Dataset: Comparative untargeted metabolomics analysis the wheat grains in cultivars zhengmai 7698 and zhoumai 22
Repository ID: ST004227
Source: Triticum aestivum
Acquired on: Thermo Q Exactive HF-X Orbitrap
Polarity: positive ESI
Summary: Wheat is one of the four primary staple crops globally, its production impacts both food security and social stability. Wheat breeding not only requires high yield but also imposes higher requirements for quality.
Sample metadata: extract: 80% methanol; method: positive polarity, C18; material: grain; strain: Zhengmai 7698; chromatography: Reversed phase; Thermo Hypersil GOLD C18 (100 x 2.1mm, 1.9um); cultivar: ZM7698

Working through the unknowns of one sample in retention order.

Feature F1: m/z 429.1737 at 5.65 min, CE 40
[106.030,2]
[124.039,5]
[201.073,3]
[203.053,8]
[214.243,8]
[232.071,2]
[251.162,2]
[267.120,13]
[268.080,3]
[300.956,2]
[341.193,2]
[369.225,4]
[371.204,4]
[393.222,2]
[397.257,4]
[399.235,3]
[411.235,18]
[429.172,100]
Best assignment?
Losses from the precursor: C6H10O5 to 267.120. The spectrum may be mixed.

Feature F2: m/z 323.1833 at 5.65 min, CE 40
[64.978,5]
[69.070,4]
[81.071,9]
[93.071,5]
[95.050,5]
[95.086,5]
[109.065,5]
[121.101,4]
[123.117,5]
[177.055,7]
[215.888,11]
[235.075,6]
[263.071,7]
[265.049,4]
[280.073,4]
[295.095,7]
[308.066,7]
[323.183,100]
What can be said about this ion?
Ion formula probably C16H28NaO5+. This ion alone may not settle the call. The spectrum may be mixed.

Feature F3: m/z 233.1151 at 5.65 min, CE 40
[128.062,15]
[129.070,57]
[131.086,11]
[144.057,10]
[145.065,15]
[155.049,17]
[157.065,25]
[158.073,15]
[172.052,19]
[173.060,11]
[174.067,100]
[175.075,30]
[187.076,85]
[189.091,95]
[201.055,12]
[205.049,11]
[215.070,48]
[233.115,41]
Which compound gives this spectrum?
Ion C12H18NaO3+, likely [M+Na]+ of C12H18O3; structure open. The spectrum may be mixed.

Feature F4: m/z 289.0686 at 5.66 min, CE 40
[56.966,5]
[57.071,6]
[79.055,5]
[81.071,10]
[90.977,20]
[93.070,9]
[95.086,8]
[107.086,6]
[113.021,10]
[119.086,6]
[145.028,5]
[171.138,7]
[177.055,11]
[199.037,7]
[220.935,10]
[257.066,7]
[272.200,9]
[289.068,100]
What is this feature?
Ion C13H14NaO6+, likely [M+Na]+ of C13H14O6; structure open. (p = 0.80) The spectrum may be mixed.
Annotated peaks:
57.071 = C4H9+
79.055 = C6H7+
81.071 = C6H9+
93.070 = C7H9+
95.086 = C7H11+
107.086 = C8H11+
113.021 = C3H6NaO3+
119.086 = C9H11+
145.028 = C9H5O2+
177.055 = C10H9O3+
199.037 = C10H8NaO3+ (loss of C3H6O3)
289.068 = C13H14NaO6+ (precursor)

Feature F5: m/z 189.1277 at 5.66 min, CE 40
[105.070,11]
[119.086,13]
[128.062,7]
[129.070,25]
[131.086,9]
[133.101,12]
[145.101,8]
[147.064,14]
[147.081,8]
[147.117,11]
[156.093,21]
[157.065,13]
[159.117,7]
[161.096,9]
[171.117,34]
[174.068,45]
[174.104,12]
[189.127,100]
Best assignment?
The ion is C13H17O+. (p = 1.00) The spectrum may be mixed.
Annotated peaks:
105.070 = C8H9+ (loss of C5H8O)
119.086 = C9H11+ (loss of C4H6O)
128.062 = C10H8+•
129.070 = C10H9+ (loss of C3H8O)
131.086 = C10H11+ (loss of C3H6O)
133.101 = C10H13+ (loss of C3H4O)
145.101 = C11H13+ (loss of C2H4O)
147.081 = C10H11O+ (loss of C3H6)
147.117 = C11H15+ (loss of C2H2O)
156.093 = C12H12+•
159.117 = C12H15+ (loss of CH2O)
161.096 = C11H13O+ (loss of C2H4)
171.117 = C13H15+ (loss of H2O)
174.104 = C12H14O+•
189.127 = C13H17O+ (precursor)

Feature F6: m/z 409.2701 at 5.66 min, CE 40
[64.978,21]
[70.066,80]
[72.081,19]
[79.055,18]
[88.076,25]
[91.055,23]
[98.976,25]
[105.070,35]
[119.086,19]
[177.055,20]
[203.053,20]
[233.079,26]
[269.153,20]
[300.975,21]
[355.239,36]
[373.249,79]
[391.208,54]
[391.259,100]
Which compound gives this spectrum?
Ion formula probably C22H37N2O5+. This scan alone may not settle the call. (p = 0.79) The spectrum may be mixed.
Annotated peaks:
70.066 = C4H8N+
72.081 = C4H10N+
79.055 = C6H7+
88.076 = C4H10NO+
91.055 = C7H7+
105.070 = C8H9+
119.086 = C9H11+
177.055 = C10H9O3+
355.239 = C22H31N2O2+ (loss of 3 H2O)
373.249 = C22H33N2O3+ (loss of 2 H2O)
391.259 = C22H35N2O4+ (loss of H2O)

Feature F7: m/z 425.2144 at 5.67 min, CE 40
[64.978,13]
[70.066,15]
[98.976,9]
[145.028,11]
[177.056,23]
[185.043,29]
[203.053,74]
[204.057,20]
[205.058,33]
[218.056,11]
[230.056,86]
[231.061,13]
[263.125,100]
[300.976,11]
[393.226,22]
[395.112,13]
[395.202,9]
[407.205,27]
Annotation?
Fragments with one fitting formula: 70.066 C4H8N+. The spectrum may be mixed.

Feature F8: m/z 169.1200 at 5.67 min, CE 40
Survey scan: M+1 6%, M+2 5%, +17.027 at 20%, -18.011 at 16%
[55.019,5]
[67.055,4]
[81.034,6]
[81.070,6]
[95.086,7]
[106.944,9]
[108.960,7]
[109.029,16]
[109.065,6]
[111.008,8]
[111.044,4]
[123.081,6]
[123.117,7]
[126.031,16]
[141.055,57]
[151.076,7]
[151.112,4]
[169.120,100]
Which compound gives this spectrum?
Fragments with one fitting formula: 123.081 C8H11O+, 109.065 C7H9O+, 95.086 C7H11+.

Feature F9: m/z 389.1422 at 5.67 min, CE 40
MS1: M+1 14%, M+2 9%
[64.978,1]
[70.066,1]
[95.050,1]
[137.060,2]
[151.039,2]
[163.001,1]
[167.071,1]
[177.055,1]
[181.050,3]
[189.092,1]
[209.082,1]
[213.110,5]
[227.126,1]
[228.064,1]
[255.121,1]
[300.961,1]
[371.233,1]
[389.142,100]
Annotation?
Losses from the precursor: C6H8O6 to 213.110. Fragments with one fitting formula: 95.050 C6H7O+, 70.066 C4H8N+.

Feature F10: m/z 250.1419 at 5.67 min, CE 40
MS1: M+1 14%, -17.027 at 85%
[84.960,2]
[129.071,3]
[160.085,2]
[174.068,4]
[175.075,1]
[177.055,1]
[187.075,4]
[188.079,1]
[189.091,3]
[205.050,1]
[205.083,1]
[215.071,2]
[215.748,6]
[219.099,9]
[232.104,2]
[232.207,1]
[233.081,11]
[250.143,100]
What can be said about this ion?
Ion formula probably C12H21NNaO3+. This ion alone may not settle the call.

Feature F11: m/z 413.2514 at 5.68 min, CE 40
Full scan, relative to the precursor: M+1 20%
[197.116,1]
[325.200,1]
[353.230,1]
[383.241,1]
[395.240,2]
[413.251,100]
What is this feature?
Ion C20H38NaO7+, likely [M+Na]+ of C20H38O7; structure open. (p = 0.81).
Annotated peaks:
197.116 = C9H18NaO3+
325.200 = C16H30NaO5+ (loss of C4H8O2)
353.230 = C18H34NaO5+ (loss of C2H4O2)
383.241 = C19H36NaO6+ (loss of CH2O)
395.240 = C20H36NaO6+ (loss of H2O)
413.251 = C20H38NaO7+ (precursor)

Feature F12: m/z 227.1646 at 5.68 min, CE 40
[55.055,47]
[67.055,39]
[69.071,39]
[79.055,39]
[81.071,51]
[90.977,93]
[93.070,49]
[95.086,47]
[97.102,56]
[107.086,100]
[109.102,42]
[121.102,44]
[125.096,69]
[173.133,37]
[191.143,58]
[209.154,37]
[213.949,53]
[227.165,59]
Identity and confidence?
Ion C13H23O3+, likely [M+H]+ of C13H22O3; structure open. (p = 0.84) The spectrum may be mixed.
Annotated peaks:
55.055 = C4H7+
67.055 = C5H7+
69.071 = C5H9+
79.055 = C6H7+
81.071 = C6H9+
93.070 = C7H9+
95.086 = C7H11+
97.102 = C7H13+
107.086 = C8H11+
109.102 = C8H13+
121.102 = C9H13+
125.096 = C8H13O+
173.133 = C13H17+ (loss of 3 H2O)
191.143 = C13H19O+ (loss of 2 H2O)
209.154 = C13H21O2+ (loss of H2O)
227.165 = C13H23O3+ (precursor)

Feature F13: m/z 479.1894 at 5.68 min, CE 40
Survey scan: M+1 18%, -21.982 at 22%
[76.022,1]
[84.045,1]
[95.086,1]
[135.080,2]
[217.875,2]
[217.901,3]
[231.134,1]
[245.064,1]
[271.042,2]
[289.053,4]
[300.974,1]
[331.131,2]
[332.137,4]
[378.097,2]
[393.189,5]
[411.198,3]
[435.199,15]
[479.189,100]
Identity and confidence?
Ion formula probably C22H32NaO10+. This scan alone may not settle the call. (p = 0.83).
Annotated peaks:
95.086 = C7H11+
135.080 = C9H11O+
245.064 = C8H14NaO7+
289.053 = C9H14NaO9+
393.189 = C19H30NaO7+ (loss of C3H2O3)
435.199 = C21H32NaO8+ (loss of CO2)
479.189 = C22H32NaO10+ (precursor)

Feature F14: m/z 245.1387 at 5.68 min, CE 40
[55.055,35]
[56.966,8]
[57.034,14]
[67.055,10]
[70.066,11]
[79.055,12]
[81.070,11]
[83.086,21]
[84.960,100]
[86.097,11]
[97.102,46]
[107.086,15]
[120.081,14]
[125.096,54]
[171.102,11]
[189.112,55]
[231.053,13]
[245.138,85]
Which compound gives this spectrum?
Fragments with one fitting formula: 120.081 C8H10N+, 107.086 C8H11+, 97.102 C7H13+, 86.097 C5H12N+, 83.086 C6H11+, 81.070 C6H9+, 79.055 C6H7+, 70.066 C4H8N+, 67.055 C5H7+, 57.034 C3H5O+, 55.055 C4H7+. The spectrum may be mixed.

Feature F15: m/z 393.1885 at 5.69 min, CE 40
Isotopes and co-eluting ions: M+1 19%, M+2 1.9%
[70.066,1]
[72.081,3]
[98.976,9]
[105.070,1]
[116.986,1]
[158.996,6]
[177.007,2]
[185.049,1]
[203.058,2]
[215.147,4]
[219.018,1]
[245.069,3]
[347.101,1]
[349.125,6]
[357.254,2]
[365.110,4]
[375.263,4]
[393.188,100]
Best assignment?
Fragments with one fitting formula: 105.070 C8H9+, 72.081 C4H10N+, 70.066 C4H8N+.
